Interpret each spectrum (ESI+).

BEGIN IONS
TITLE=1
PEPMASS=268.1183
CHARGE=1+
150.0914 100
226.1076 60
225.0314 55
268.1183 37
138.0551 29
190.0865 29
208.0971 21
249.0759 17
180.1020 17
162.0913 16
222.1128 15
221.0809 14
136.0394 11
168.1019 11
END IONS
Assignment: Ion formula probably C13H18NO5+. Confidence 0.78. Retention time: 3.8 min.
Peaks: 136.0394 C7H6NO2+ (loss of C6H12O3); 138.0551 C7H8NO2+ (loss of C6H10O3); 150.0914 C9H12NO+ (loss of C4H6O4); 162.0913 C10H12NO+ (loss of C3H6O4); 168.1019 C9H14NO2+ (loss of C4H4O3); 180.1020 C10H14NO2+ (loss of C3H4O3); 190.0865 C11H12NO2+ (loss of C2H6O3); 208.0971 C11H14NO3+ (loss of C2H4O2); 221.0809 C12H13O4+ (loss of CH5NO); 222.1128 C12H16NO3+ (loss of CH2O2); 226.1076 C11H16NO4+ (loss of C2H2O); 268.1183 precursor

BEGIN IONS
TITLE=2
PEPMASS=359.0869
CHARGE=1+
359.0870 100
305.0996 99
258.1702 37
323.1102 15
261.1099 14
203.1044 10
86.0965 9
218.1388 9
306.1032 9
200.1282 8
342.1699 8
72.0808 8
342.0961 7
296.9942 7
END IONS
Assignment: Losses from the precursor: HCl to 323.1102, H3PO4 to 261.1099. By mass alone: 86.0965 C5H12N+, 72.0808 C4H10N+. Retention time: 3.8 min.

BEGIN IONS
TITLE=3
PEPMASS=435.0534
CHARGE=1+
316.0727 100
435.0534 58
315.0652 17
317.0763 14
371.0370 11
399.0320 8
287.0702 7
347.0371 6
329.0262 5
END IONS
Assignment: Ion formula probably C23H15O7S+. This ion alone may not settle the call. Confidence 0.76. Retention time: 3.9 min.
Peaks: 287.0702 C19H11O3+ (loss of C4H4O4S); 315.0652 C20H11O4+ (loss of C3H4O3S); 316.0727 C20H12O4+•; 347.0371 C20H11O4S+ (loss of C3H4O3); 435.0534 precursor

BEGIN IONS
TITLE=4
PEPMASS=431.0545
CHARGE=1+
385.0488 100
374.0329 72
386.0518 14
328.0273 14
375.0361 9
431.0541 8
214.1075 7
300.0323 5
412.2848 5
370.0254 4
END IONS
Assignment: Likely formula C19H14N2O8S ([M+H]+, ion C19H15N2O8S+). Likely class: Carboxylic acids and derivatives. Confidence 0.77. Retention time: 3.8 min.
Peaks: 300.0323 C15H10NO4S+ (loss of C4H5NO4); 328.0273 C16H10NO5S+ (loss of C3H5NO3); 374.0329 C17H12NO7S+ (loss of C2H3NO); 385.0488 C18H13N2O6S+ (loss of CH2O2); 431.0541 precursor

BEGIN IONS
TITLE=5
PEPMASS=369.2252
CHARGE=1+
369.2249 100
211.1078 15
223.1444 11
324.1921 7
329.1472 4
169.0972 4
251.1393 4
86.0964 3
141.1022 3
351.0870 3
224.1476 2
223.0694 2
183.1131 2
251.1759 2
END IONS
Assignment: By mass alone: 169.0972 C8H13N2O2+, 141.1022 C7H13N2O+, 86.0964 C5H12N+. Retention time: 3.9 min.

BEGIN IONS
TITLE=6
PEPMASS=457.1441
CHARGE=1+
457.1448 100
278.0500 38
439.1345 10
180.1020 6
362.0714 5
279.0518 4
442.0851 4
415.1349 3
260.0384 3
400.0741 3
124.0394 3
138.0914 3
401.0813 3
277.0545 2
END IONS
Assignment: Losses from the precursor: H2O to 439.1345. By mass alone: 138.0914 C8H12NO+, 124.0394 C6H6NO2+. Retention time: 3.9 min.

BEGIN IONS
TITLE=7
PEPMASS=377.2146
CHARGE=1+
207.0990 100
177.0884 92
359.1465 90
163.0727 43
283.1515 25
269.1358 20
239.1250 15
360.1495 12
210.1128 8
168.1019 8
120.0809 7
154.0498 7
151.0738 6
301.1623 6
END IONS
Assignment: [M+H]+ of C14H28N6O6, probably COCN(CO)c1nc(N(COC)COC)nc(N(COC)COC)n1. Likely class: Organonitrogen compounds. Confidence 0.90. Retention time: 3.8 min.
Peaks: 120.0809 C8H10N+; 154.0498 C7H8NO3+; 163.0727 C6H7N6+; 168.1019 C9H14NO2+; 177.0884 C7H9N6+; 207.0990 C8H11N6O+ (loss of C6H18O5); 210.1128 C11H16NO3+ (loss of C3H13N5O3); 283.1515 C11H19N6O3+ (loss of C3H10O3); 301.1623 C11H21N6O4+ (loss of C3H8O2)
Possible structures for C14H28N6O6 [M+H]+ (probability): COCN(CO)c1nc(N(COC)COC)nc(N(COC)COC)n1, p=0.90; none of these, p=0.10

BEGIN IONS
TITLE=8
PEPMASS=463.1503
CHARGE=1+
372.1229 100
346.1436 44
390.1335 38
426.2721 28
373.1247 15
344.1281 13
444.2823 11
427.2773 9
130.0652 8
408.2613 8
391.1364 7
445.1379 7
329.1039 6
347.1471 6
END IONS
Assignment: Likely formula C25H22N2O7 ([M+H]+, ion C25H23N2O7+). A better scan would help confirm this. Confidence 0.70. Retention time: 3.9 min.
Peaks: 130.0652 C9H8N+; 344.1281 C22H18NO3+ (loss of C3H5NO4); 346.1436 C22H20NO3+ (loss of C3H3NO4); 372.1229 C23H18NO4+ (loss of C2H5NO3); 390.1335 C23H20NO5+ (loss of C2H3NO2)

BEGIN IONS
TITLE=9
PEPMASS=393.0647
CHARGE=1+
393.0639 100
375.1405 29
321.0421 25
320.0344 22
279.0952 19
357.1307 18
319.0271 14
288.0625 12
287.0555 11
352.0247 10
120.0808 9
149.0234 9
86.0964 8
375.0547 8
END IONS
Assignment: Reads as metal adduct ion. Confidence 0.52. Retention time: 3.8 min.

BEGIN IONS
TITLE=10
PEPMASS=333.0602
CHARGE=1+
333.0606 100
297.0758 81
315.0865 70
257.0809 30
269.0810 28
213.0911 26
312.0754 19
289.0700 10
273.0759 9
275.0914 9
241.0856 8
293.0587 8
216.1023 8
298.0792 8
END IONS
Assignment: Losses from the precursor: CO2 to 289.0700. Retention time: 3.8 min.

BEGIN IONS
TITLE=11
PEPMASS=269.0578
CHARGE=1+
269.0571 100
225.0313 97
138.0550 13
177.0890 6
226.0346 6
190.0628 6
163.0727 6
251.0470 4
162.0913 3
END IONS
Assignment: Ion formula probably C13H14ClO4+. Confidence 0.67. Retention time: 3.8 min.
Peaks: 225.0313 C11H10ClO3+ (loss of C2H4O); 251.0470 C13H12ClO3+ (loss of H2O); 269.0571 precursor
Possible structures for C13H13ClO4 [M+H]+ (probability): Cc1cc(O)c2c(=O)cc(CC(C)O)oc2c1Cl, p=0.18; Cc1cc(O)c(Cl)c2oc(CC(C)O)cc(=O)c12 (in silico), p=0.04; Cc1c(Cl)c(O)cc2oc(CC(C)O)cc(=O)c12 (in silico), p=0.03; none of these, p=0.75

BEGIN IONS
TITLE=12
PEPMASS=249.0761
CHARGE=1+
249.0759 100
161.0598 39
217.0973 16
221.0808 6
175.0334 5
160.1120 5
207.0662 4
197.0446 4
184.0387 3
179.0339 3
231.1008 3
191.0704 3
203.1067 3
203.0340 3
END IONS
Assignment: Ion formula probably C13H13O5+. A better scan would help confirm this. Confidence 0.88. Retention time: 3.9 min.
Peaks: 161.0598 C10H9O2+ (loss of C3H4O3); 179.0339 C9H7O4+ (loss of C4H6O); 191.0704 C11H11O3+ (loss of C2H2O2); 197.0446 C9H9O5+ (loss of C4H4); 203.0340 C11H7O4+ (loss of C2H6O); 207.0662 C11H11O4+ (loss of C2H2O); 221.0808 C12H13O4+ (loss of CO); 249.0759 precursor

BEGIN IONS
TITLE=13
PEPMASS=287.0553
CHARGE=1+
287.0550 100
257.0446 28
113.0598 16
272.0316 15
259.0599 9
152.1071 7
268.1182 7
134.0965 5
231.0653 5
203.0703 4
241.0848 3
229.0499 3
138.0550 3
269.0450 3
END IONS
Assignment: Losses from the precursor: H2O to 269.0450, CO to 259.0599, CH2O to 257.0446. By mass alone: 138.0550 C7H8NO2+. Retention time: 3.8 min.

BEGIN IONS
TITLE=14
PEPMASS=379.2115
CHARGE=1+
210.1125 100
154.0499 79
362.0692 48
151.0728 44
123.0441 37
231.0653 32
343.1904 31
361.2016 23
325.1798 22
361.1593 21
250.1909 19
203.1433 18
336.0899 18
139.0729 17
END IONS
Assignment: Ion formula C21H31O6+; adduct and structure open. A better scan would help confirm this. Some main peaks are unassigned, so the spectrum may be mixed. Retention time: 3.8 min.

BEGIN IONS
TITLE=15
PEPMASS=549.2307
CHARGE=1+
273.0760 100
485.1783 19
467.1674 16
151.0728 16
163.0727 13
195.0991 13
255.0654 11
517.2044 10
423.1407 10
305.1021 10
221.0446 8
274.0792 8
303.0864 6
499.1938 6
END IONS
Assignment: Formula candidates: C26H38NaO11+, score 0.35. Retention time: 3.8 min.

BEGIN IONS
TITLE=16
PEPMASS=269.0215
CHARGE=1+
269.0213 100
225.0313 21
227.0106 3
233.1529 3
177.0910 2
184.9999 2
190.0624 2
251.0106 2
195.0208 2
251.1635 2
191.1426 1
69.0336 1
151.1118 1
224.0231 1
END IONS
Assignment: Reads as metal adduct ion. Confidence 0.59. Retention time: 3.8 min.

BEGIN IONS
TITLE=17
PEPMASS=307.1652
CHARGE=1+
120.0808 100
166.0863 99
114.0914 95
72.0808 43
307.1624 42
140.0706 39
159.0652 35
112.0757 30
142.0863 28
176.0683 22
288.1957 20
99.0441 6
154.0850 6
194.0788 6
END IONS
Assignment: Tentatively Acetyl-valyl-phenylalanine, CC(=O)NC(C(=O)NC(Cc1ccccc1)C(=O)O)C(C)C or a related isomer (C16H22N2O4, [M+H]+). Confidence 0.53. Retention time: 3.8 min.
Peaks: 72.0808 C4H10N+; 99.0441 C5H7O2+; 112.0757 C6H10NO+ (loss of C10H13NO3); 114.0914 C6H12NO+ (loss of C10H11NO3); 120.0808 C8H10N+ (loss of C8H13NO4); 140.0706 C7H10NO2+ (loss of C9H13NO2); 142.0863 C7H12NO2+ (loss of C9H11NO2); 159.0652 C7H11O4+ (loss of C9H12N2); 166.0863 C9H12NO2+ (loss of C7H11NO2); 307.1624 precursor
Possible structures for C16H22N2O4 [M+H]+ (probability): Acetyl-valyl-phenylalanine, CC(=O)NC(C(=O)NC(Cc1ccccc1)C(=O)O)C(C)C, p=0.53; none of these, p=0.47

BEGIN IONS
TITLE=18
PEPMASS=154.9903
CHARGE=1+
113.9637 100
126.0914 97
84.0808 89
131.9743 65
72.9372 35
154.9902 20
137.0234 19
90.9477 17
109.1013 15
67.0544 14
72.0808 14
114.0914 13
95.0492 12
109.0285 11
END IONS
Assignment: Likely iron adduct ion: FeC4H7N2O+. A better scan would help confirm this. Confidence 0.91. Retention time: 3.8 min.

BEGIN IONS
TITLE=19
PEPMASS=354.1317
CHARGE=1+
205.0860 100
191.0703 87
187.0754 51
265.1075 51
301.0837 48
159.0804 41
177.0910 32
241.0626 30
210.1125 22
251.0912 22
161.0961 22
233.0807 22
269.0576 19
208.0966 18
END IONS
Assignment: Likely calcium adduct ion: CaC11H26N2O8+. Confidence 0.66. Retention time: 3.8 min.

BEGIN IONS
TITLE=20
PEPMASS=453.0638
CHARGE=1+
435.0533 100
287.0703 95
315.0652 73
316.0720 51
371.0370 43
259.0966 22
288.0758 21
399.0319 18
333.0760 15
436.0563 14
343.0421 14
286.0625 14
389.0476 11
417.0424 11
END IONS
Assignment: Likely formula C23H16O8S ([M+H]+, ion C23H17O8S+). Confidence 0.77. Retention time: 3.9 min.
Peaks: 286.0625 C19H10O3+•; 287.0703 C19H11O3+ (loss of C4H6O5S); 315.0652 C20H11O4+ (loss of C3H6O4S); 316.0720 C20H12O4+•; 333.0760 C20H13O5+ (loss of C3H4O3S); 343.0421 C21H11O3S+ (loss of C2H6O5); 389.0476 C22H13O5S+ (loss of CH2O2 + H2O); 417.0424 C23H13O6S+ (loss of 2 H2O); 435.0533 C23H15O7S+ (loss of H2O)

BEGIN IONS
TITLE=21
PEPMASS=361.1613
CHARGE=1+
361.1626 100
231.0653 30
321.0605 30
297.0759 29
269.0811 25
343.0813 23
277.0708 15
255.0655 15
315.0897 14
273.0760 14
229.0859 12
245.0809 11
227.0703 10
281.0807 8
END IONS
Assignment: Reads as metal adduct ion. Confidence 0.51. Retention time: 3.8 min.

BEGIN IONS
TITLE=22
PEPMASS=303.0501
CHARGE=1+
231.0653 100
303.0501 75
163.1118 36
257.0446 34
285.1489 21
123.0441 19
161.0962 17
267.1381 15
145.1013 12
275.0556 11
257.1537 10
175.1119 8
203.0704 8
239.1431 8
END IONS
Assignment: Ion formula C15H11O7+; adduct and structure open. A better scan would help confirm this. Confidence 0.98. Retention time: 3.8 min.
Peaks: 123.0441 C7H7O2+ (loss of C8H4O5); 203.0704 C12H11O3+ (loss of C3O4); 231.0653 C13H11O4+ (loss of C2O3); 257.0446 C14H9O5+ (loss of CH2O2); 275.0556 C14H11O6+ (loss of CO); 303.0501 precursor

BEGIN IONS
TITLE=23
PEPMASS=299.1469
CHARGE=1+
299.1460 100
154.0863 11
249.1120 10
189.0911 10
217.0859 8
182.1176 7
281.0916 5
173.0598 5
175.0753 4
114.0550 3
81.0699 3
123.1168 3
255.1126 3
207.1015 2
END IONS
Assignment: By mass alone: 154.0863 C8H12NO2+, 123.1168 C9H15+, 114.0550 C5H8NO2+, 81.0699 C6H9+. Retention time: 3.8 min.

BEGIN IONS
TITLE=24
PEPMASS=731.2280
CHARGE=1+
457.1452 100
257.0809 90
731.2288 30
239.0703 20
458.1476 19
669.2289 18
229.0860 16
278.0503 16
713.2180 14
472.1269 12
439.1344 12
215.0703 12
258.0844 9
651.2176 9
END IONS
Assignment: Losses from the precursor: H2O to 713.2180. Formula candidates: C34H39N2O16+, score 0.25. Retention time: 3.9 min.

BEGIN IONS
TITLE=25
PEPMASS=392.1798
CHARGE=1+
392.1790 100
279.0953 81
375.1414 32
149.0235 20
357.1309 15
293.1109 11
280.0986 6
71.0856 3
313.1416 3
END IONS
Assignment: Likely formula C17H27N3O6 ([M+Na]+, ion C17H27N3NaO6+). Confidence 0.73. Retention time: 3.9 min.
Peaks: 149.0235 C8H5O3+; 279.0953 C11H16N2NaO5+ (loss of C6H11NO); 293.1109 C12H18N2NaO5+ (loss of C5H9NO); 392.1790 precursor

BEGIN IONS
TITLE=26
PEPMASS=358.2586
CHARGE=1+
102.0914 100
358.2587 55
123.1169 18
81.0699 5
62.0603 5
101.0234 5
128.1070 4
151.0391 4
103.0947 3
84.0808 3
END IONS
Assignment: Ion formula probably C19H36NO5+. Confidence 0.61. Retention time: 3.9 min.
Peaks: 62.0603 C2H8NO+; 81.0699 C6H9+; 101.0234 C4H5O3+; 102.0914 C5H12NO+; 123.1169 C9H15+; 128.1070 C7H14NO+; 358.2587 precursor
Possible structures for C19H35NO5 [M+H]+ (probability): CCCCOC(=O)CCC(=O)OC1CC(C)(C)N(CCO)C(C)(C)C1 (in silico), p=0.12; none of these, p=0.88

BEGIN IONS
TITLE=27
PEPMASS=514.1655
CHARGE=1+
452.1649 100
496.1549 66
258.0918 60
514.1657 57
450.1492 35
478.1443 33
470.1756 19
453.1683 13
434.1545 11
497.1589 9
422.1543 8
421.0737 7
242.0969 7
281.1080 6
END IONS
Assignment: Losses from the precursor: H2O to 496.1549, 2 H2O to 478.1443, CO2 to 470.1756, CH2O2 + H2O to 450.1492. Formula candidates: C28H29NNaO5S+, score 0.09. Retention time: 3.8 min.

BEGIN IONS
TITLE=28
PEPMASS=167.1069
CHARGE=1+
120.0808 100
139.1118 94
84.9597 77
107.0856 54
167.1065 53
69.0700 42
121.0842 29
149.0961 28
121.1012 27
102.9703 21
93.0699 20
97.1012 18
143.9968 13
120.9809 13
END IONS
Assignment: Losses from the precursor: H2O to 149.0961, CO to 139.1118, CH2O2 to 121.1012, C2H4O2 to 107.0856. By mass alone: 149.0961 C10H13O+, 139.1118 C9H15O+, 121.1012 C9H13+, 120.0808 C8H10N+, 107.0856 C8H11+, 97.1012 C7H13+, 93.0699 C7H9+, 69.0700 C5H9+. Retention time: 3.8 min.

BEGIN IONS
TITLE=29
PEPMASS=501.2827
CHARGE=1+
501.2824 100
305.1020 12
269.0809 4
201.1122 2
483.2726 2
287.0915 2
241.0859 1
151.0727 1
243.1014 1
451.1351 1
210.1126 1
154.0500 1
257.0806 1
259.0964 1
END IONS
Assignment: Ion formula probably C25H37N6O5+. A better scan would help confirm this. Confidence 0.75. Retention time: 3.9 min.
Peaks: 154.0500 C7H8NO3+; 201.1122 C10H17O4+; 210.1126 C11H16NO3+; 241.0859 C15H13O3+; 243.1014 C15H15O3+; 257.0806 C15H13O4+; 259.0964 C15H15O4+; 269.0809 C16H13O4+; 287.0915 C16H15O5+; 483.2726 C25H35N6O4+ (loss of H2O); 501.2824 precursor

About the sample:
Organism: Alternaria
Acquired on: Q Exactive
Sample: method: C18 reverse phase, positive ESI, Q Exactive; material: fungal culture extract; time: 3 weeks; extract: ethyl acetate
Study: Chemical and Genetic Fungal Diversity
MassIVE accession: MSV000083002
